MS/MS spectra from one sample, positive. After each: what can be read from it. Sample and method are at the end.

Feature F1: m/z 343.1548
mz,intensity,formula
105.033,332,C7H5O+
106.040,78,
148.120,86,
163.077,999,C10H11O2+
177.113,81,
181.126,81,
181.163,82,
241.242,88,
291.193,78,
341.259,118,
Interpretation: Tentatively Di(propylene glycol) dibenzoate, CC(COCC(C)OC(=O)c1ccccc1)OC(=O)c1ccccc1 (C20H22O5, [M+H]+). Class: Benzene and substituted derivatives. (p = 0.54). Observed at 7.1 min.
Chance of each structure for C20H22O5 [M+H]+: Di(propylene glycol) dibenzoate, CC(COCC(C)OC(=O)c1ccccc1)OC(=O)c1ccccc1, p=54% | 2-(2-benzoyloxypropoxy)propyl benzoate, CC(COC(=O)c1ccccc1)OCC(C)OC(=O)c1ccccc1, p=6% | 3-(3-benzoyloxypropoxy)propyl benzoate, O=C(OCCCOCCCOC(=O)c1ccccc1)c1ccccc1, p=6% | none of these, p=34%

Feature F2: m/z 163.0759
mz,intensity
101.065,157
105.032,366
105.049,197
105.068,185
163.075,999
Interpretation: Tentative composition C10H11O2+. A better scan would help confirm this. Observed at 7.1 min.

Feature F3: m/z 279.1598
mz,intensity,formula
149.025,999,C8H5O3+
150.028,107,
205.088,147,C12H13O3+ (loss of C4H10O)
Interpretation: Likely formula C16H22O4 ([M+H]+, ion C16H23O4+). Class: Benzene and substituted derivatives. (p = 1.00). Observed at 6.5 min.
Chance of each structure for C16H22O4 [M+H]+: Dibutyl phthalate, CCCCOC(=O)c1ccccc1C(=O)OCCCC, p=12% | none of these, p=88%

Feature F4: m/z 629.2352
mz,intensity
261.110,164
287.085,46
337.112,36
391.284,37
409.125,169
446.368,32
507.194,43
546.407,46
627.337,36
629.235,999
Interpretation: Tentative composition C36H37O10+. This ion alone may not settle the call. Observed at 7.1 min.

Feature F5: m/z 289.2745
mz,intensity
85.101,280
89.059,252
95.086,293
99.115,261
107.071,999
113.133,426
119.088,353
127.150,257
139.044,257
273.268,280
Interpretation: Tentative composition C17H37O3+. Much of the strong signal is not assigned to this ion. Observed at 7.0 min.

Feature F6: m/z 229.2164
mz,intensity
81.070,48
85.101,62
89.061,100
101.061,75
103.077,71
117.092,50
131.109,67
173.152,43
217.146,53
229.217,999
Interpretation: Tentative composition C14H29O2+. Observed at 7.1 min.

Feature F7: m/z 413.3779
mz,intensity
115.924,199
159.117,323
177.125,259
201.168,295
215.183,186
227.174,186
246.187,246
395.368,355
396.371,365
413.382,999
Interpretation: Tentative composition C29H49O+. Much of the strong signal is not assigned to this ion. Observed at 7.0 min.

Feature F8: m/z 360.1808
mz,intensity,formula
105.033,190,C7H5O+
163.076,999,C10H11O2+
163.110,57,
164.079,305,
282.251,49,
300.794,51,
301.141,125,C18H21O4+ (loss of C2H5NO)
302.152,50,
341.195,72,
343.159,66,
Interpretation: Tentative composition C20H26NO5+. (p = 0.59). Observed at 6.5 min.

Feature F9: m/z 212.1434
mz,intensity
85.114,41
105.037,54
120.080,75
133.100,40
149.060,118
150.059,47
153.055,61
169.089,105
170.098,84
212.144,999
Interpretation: Likely formula C15H17N ([M+H]+, ion C15H18N+). Observed at 6.5 min.

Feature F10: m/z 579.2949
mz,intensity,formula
277.180,66,C17H25O3+
301.143,999,
302.145,271,
303.159,104,
353.197,69,
366.139,129,
541.360,64,
542.344,74,
576.324,61,
577.326,79,
Interpretation: Tentatively Butyl isobutyl phthalate, CCCCOC(=O)c1ccccc1C(=O)OCC(C)C or a related isomer (C16H22O4, [2M+Na]+). Class: Benzene and substituted derivatives. This ion alone may not settle the call. (p = 0.52). Observed at 6.5 min.

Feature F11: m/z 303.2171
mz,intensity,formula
89.023,459,C3H5O3+
145.087,999,C7H13O3+
201.148,207,C11H21O3+
219.160,41,C11H23O4+ (loss of C5H8O)
229.141,65,
Interpretation: [M+H]+ of C16H30O5, probably dibutyl 2-butoxybutanedioate, CCCCOC(=O)CC(OCCCC)C(=O)OCCCC. (p = 0.70). Observed at 6.8 min.
Chance of each structure for C16H30O5 [M+H]+: dibutyl 2-butoxybutanedioate, CCCCOC(=O)CC(OCCCC)C(=O)OCCCC, p=70% | bis(2-methylpropyl) 2-(2-methylpropoxy)butanedioate, CC(C)COC(=O)CC(OCC(C)C)C(=O)OCC(C)C, p=3% | none of these, p=27%

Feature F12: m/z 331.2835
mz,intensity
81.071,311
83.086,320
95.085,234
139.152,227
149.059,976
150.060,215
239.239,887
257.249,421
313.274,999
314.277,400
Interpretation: A weak lead: MG 16:0, C19H38O4, [M+H]+. Observed at 7.4 min.

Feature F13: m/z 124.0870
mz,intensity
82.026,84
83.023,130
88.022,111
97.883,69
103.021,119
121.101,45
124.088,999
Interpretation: Tentative composition C6H10N3+. A better scan would help confirm this. Observed at 6.6 min.

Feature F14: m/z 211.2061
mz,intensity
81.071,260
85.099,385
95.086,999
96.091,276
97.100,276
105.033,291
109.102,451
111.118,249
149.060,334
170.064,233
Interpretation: Tentative composition C14H27O+. Much of the strong signal is not assigned to this ion. Observed at 7.1 min.

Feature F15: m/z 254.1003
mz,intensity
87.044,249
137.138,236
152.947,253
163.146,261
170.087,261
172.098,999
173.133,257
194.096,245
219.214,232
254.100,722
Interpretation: Tentative composition C10H17NNaO5+. Observed at 7.1 min.

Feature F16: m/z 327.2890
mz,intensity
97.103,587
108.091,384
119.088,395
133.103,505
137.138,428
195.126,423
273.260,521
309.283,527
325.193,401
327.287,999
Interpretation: Tentative composition C20H39O3+. A better scan would help confirm this. Much of the strong signal is not assigned to this ion. Observed at 7.3 min.

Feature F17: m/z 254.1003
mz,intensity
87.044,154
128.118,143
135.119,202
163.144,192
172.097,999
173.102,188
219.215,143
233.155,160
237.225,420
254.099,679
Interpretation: Composition C10H17NNaO5+; not identified further. A better scan would help confirm this. Observed at 7.6 min.

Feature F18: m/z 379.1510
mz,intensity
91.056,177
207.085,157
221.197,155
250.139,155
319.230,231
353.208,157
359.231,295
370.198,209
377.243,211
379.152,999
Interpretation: Tentative composition C21H24NaO5+. This ion alone may not settle the call. Much of the strong signal is not assigned to this ion. Observed at 6.6 min.

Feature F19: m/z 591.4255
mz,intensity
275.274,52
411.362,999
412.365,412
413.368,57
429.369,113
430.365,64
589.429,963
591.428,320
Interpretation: Likely formula C35H58O7 ([M+H]+, ion C35H59O7+). Observed at 7.4 min.

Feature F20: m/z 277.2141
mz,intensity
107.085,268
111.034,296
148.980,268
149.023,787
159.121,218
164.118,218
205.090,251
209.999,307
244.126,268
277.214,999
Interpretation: Composition C16H30NaO2+; not identified further. This ion alone may not settle the call. Much of the strong signal is not assigned to this ion. Observed at 7.4 min.

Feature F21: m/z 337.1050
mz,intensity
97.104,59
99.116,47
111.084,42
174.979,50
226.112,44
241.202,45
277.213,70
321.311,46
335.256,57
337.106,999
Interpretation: Tentative composition C18H18NaO5+. This ion alone may not settle the call. Observed at 7.3 min.

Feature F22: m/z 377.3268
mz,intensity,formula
89.060,421,
90.050,87,
113.135,87,
133.088,485,
149.055,96,
151.095,111,C6H15O4+
177.112,174,
195.123,999,C8H19O5+
196.129,161,
377.327,623,C21H45O5+ (precursor)
Interpretation: Likely formula C21H44O5 ([M+H]+, ion C21H45O5+). Class: Organooxygen compounds. (p = 0.89). Observed at 6.9 min.
Chance of each structure for C21H44O5 [M+H]+: 2-[2-[2-(2-tridecoxyethoxy)ethoxy]ethoxy]ethanol, CCCCCCCCCCCCCOCCOCCOCCOCCO, p=36% | 1-[2-[2-[2-(2-pentoxyethoxy)ethoxy]ethoxy]ethoxy]octane, CCCCCCCCOCCOCCOCCOCCOCCCCC, p=9% | 1-[2-[2-[2-(2-hexoxyethoxy)ethoxy]ethoxy]ethoxy]heptane, CCCCCCCOCCOCCOCCOCCOCCCCCC, p=6% | 2-[2-[2-(2-tridecan-6-yloxyethoxy)ethoxy]ethoxy]ethanol, CCCCCCCC(CCCCC)OCCOCCOCCOCCO, p=6% | 2-[2-[2-(2-tridecan-5-yloxyethoxy)ethoxy]ethoxy]ethanol, CCCCCCCCC(CCCC)OCCOCCOCCOCCO, p=5% | none of these, p=38%

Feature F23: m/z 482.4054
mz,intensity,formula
89.060,131,
113.132,47,C8H17+
133.086,250,
177.112,154,
183.210,46,C13H27+
283.176,341,C12H27O7+
284.181,51,
465.381,999,C25H53O7+ (loss of NH3)
466.385,326,
482.405,613,C25H56NO7+ (precursor)
Interpretation: Likely formula C25H52O7 ([M+NH4]+, ion C25H56NO7+). Class: Organooxygen compounds. (p = 0.89). Observed at 6.9 min.
Chance of each structure for C25H52O7 [M+NH4]+: CCCCCCCCCCCCCOCCOCCOCCOCCOCCOCCO, p=33% | CC(C)CCCCCCCCCCOCCOCCOCCOCCOCCOCCO, p=15% | none of these, p=52%

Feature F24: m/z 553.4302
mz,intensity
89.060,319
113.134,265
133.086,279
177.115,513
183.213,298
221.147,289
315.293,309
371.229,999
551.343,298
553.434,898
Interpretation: Composition C29H61O9+; not identified further. A better scan would help confirm this. Observed at 7.0 min.

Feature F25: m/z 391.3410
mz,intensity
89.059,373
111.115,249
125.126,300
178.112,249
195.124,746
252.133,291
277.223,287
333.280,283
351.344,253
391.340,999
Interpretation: Tentative composition C22H47O5+. A better scan would help confirm this. Much of the strong signal is not assigned to this ion. Observed at 7.6 min.

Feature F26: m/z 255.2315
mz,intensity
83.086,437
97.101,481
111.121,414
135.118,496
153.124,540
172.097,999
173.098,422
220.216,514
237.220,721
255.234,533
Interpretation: Composition C16H31O2+; not identified further. Much of the strong signal is not assigned to this ion. Observed at 7.3 min.

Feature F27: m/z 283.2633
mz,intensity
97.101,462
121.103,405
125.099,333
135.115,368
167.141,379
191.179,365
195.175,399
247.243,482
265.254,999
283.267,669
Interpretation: Ranked ion formulas (unconfirmed): C18H35O2+ 0.88. The first would be C18H34O2 as [M+H]+. If C18H35O2+: assigned ions: 265.254 C18H33O+, 247.243 C18H31+, 195.175 C13H23O+, 121.103 C9H13+, 97.101 C7H13+. Losses from the precursor: H2O to 265.254, 2 H2O to 247.243. Observed at 6.6 min.

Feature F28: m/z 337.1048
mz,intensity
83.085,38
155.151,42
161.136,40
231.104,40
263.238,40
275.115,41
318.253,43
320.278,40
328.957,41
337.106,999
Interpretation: Tentative composition C18H18NaO5+. This ion alone may not settle the call. Observed at 6.7 min.

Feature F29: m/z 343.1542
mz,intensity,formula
105.034,225,C7H5O+
106.089,57,
109.104,58,
123.047,56,
162.036,56,
163.075,999,C10H11O2+
164.077,174,
241.835,57,
247.063,56,
341.230,57,
Interpretation: Tentatively Di(propylene glycol) dibenzoate, CC(COCC(C)OC(=O)c1ccccc1)OC(=O)c1ccccc1 (C20H22O5, [M+H]+). (p = 0.54). Observed at 6.7 min.
Chance of each structure for C20H22O5 [M+H]+: Di(propylene glycol) dibenzoate, CC(COCC(C)OC(=O)c1ccccc1)OC(=O)c1ccccc1, p=54% | 2-(2-benzoyloxypropoxy)propyl benzoate, CC(COC(=O)c1ccccc1)OCC(C)OC(=O)c1ccccc1, p=7% | 3-(3-benzoyloxypropoxy)propyl benzoate, O=C(OCCCOCCCOC(=O)c1ccccc1)c1ccccc1, p=5% | none of these, p=34%

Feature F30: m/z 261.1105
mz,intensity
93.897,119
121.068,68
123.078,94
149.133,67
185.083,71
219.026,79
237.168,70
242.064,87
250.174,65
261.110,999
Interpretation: Tentative composition C13H18NaO4+. This ion alone may not settle the call. Observed at 7.1 min.

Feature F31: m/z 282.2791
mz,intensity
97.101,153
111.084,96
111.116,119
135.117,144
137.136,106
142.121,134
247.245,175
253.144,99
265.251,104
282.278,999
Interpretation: Tentative composition C18H36NO+. Observed at 7.4 min.

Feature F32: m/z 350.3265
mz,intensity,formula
89.059,264,
133.085,142,
151.098,999,C6H15O4+
152.098,114,
158.996,103,
183.209,193,
328.208,92,
332.203,91,
333.300,798,C19H41O4+ (loss of NH3)
335.312,96,
Interpretation: Likely 2-[2-(2-tridecoxyethoxy)ethoxy]ethanol, CCCCCCCCCCCCCOCCOCCOCCO or a close isomer (C19H40O4, [M+NH4]+). (p = 0.71). Observed at 7.1 min.
Chance of each structure for C19H40O4 [M+NH4]+: 2-[2-(2-tridecoxyethoxy)ethoxy]ethanol, CCCCCCCCCCCCCOCCOCCOCCO, p=71% | none of these, p=29%

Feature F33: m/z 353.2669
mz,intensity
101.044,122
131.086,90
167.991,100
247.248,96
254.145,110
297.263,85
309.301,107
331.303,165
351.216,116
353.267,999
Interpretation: Composition C19H38NaO4+; not identified further. This ion alone may not settle the call. Observed at 7.4 min.

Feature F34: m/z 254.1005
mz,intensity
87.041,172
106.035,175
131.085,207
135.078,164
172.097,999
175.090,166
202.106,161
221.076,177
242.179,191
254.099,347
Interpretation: Ranked ion formulas (unconfirmed): C12H16NO5+ 0.09. Observed at 6.6 min.

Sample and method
Source: Homo sapiens
Mass spectrometer: maXis (Bruker Daltonics maXis series)
Preparation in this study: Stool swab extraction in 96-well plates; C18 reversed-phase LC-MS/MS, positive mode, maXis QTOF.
Material: human stool
Dataset: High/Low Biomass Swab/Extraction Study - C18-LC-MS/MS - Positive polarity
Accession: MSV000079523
